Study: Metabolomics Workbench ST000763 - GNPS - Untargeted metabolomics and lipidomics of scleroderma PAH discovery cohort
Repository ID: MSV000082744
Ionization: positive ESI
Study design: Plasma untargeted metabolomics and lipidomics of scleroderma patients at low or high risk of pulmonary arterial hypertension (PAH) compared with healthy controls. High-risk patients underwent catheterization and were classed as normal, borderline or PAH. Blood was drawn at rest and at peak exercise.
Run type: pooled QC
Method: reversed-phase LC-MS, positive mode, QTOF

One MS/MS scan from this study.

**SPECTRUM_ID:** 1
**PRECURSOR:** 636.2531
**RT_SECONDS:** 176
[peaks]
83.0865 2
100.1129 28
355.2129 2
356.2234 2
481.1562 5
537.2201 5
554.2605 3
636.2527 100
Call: Small ions: 100.1129 C6H14N+, 83.0865 C6H11+. No confident formula. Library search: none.
